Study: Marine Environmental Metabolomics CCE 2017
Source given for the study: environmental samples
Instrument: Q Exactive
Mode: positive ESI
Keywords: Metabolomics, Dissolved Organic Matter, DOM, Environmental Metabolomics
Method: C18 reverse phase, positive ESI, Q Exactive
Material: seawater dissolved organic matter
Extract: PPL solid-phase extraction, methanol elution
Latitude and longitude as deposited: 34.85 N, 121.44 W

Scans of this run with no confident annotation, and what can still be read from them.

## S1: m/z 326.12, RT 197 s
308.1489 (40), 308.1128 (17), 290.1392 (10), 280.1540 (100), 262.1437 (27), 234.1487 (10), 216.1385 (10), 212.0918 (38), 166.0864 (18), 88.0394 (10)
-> Likely metal adduct ion.

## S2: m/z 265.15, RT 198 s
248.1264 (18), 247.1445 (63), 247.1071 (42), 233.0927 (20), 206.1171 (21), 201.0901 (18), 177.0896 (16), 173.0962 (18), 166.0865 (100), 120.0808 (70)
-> Fragments with one fitting formula: 120.0808 C8H10N+. Often a marker: 120.0808 (phenylalanine immonium); isomers are possible. Formula: undetermined. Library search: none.

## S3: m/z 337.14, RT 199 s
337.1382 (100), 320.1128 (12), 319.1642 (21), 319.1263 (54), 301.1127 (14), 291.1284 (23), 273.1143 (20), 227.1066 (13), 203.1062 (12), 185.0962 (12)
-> Formula: undetermined. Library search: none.

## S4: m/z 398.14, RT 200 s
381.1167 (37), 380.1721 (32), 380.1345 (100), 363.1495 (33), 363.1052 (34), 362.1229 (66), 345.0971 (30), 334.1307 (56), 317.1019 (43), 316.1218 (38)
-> Reads as calcium adduct ion (CaC13H30N2O7S+).

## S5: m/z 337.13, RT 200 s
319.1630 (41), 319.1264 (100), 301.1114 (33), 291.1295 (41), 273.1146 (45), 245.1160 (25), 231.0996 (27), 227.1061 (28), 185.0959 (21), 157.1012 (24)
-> Fragments with one fitting formula: 157.1012 C12H13+. Formula: undetermined. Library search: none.

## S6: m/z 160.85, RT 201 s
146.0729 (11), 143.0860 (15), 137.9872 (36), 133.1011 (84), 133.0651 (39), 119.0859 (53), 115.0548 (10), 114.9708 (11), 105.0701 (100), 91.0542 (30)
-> Formula: undetermined. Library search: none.

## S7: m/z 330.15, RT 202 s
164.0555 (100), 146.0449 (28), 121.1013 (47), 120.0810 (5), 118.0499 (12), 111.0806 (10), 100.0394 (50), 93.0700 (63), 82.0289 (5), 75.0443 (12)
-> Fragments with one fitting formula: 146.0449 C5H8NO4+, 121.1013 C9H13+, 118.0499 C4H8NO3+, 111.0806 C7H11O+, 100.0394 C4H6NO2+, 93.0700 C7H9+, 82.0289 C4H4NO+, 75.0443 C3H7O2+. Formula: undetermined. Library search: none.

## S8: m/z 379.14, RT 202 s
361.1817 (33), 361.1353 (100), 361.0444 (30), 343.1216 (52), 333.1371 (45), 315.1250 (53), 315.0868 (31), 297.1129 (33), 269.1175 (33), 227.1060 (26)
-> Formula: undetermined. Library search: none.

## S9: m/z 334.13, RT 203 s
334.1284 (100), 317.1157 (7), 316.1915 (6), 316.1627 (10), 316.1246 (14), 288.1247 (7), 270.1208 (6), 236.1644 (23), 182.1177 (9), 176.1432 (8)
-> Formula: undetermined. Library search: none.

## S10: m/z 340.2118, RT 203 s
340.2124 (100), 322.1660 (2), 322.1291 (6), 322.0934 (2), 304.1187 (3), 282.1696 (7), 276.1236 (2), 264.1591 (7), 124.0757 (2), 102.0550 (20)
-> Fragments with one fitting formula: 124.0757 C7H10NO+, 102.0550 C4H8NO2+. Formula: undetermined. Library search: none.

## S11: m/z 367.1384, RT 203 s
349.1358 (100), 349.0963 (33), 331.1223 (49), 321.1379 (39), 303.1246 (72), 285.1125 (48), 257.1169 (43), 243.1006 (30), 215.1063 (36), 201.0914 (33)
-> Formula: undetermined. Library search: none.

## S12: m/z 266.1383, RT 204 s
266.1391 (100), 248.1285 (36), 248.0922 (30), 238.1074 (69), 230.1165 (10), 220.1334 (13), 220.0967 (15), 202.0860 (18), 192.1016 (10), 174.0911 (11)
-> Formula: undetermined. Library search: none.

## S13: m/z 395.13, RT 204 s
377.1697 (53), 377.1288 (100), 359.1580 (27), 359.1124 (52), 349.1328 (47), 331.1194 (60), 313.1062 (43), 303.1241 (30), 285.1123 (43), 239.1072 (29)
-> Formula: undetermined. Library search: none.

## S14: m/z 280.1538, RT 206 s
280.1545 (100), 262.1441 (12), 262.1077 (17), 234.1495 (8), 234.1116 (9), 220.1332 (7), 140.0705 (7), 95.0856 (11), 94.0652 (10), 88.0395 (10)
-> Fragments with one fitting formula: 140.0705 C7H10NO2+, 95.0856 C7H11+, 94.0652 C6H8N+, 88.0395 C3H6NO2+. Formula: undetermined. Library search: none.

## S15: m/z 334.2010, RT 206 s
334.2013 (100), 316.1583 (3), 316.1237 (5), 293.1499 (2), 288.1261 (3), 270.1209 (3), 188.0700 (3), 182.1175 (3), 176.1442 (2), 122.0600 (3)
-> Fragments with one fitting formula: 122.0600 C7H8NO+. Formula: undetermined. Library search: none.

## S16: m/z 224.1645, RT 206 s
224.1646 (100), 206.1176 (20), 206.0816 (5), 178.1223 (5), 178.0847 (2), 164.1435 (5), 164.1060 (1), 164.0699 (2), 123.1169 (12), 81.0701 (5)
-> Fragments with one fitting formula: 164.1435 C11H18N+, 123.1169 C9H15+, 81.0701 C6H9+. Formula: undetermined. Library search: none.

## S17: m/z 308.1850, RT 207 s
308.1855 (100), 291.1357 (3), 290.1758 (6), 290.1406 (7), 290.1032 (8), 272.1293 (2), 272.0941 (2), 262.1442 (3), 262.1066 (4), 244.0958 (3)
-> Formula: undetermined. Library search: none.

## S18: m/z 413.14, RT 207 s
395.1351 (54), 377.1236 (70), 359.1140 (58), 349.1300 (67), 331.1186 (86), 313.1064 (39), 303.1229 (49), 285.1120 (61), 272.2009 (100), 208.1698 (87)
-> Reads as calcium adduct ion (CaC14H31NO8S+).

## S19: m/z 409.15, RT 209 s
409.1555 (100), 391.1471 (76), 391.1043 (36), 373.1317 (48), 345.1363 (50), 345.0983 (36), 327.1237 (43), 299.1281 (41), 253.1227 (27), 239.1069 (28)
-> Formula: undetermined. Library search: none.

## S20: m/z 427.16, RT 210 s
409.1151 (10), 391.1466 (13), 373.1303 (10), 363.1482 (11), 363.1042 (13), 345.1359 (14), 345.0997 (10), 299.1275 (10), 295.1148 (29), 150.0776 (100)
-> Fragments with one fitting formula: 150.0776 C6H8N5+. Formula: undetermined. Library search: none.

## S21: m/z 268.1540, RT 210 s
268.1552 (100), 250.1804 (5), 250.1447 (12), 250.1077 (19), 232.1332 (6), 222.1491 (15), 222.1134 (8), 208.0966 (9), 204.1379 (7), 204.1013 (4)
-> Formula: undetermined. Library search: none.

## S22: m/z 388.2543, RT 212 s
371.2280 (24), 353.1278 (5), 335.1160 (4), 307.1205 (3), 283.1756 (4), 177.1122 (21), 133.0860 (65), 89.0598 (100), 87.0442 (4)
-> Fragments with one fitting formula: 89.0598 C4H9O2+. Often a marker: 89.0598 (polyethylene glycol unit); isomers are possible. Formula: undetermined. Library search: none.

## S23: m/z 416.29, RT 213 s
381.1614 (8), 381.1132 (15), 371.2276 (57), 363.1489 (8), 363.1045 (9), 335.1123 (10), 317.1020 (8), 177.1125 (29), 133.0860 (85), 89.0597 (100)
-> Fragments with one fitting formula: 89.0597 C4H9O2+. Often a marker: 89.0597 (polyethylene glycol unit); isomers are possible. Formula: undetermined. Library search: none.

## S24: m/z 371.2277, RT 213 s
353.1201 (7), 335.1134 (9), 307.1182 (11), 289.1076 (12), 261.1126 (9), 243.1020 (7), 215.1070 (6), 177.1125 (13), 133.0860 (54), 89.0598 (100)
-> Fragments with one fitting formula: 89.0598 C4H9O2+. Often a marker: 89.0598 (polyethylene glycol unit); isomers are possible. Formula: undetermined. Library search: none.

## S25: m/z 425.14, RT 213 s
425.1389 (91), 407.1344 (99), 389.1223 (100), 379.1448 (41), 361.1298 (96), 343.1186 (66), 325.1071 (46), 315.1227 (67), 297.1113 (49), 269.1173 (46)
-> Reads as calcium adduct ion (CaC15H31NO8S+).

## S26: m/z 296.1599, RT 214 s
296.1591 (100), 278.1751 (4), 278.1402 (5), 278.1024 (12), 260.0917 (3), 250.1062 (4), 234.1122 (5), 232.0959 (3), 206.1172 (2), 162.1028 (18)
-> Fragments with one fitting formula: 162.1028 C9H12N3+. Formula: undetermined. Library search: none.

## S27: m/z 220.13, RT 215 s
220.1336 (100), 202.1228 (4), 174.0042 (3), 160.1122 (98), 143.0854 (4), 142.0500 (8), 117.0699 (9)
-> Formula: undetermined. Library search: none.

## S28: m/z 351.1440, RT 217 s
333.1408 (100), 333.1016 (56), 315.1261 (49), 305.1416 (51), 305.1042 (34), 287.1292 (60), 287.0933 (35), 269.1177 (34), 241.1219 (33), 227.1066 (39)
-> Formula: undetermined. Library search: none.

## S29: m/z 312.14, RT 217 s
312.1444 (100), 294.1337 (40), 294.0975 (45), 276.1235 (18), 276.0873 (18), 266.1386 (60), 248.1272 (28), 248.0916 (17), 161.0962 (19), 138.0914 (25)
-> Fragments with one fitting formula: 138.0914 C8H12NO+. Formula: undetermined. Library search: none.

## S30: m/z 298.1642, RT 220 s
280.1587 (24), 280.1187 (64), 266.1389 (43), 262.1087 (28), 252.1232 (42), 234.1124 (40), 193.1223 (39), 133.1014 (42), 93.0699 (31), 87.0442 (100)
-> Fragments with one fitting formula: 93.0699 C7H9+, 87.0442 C4H7O2+. Formula: undetermined. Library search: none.
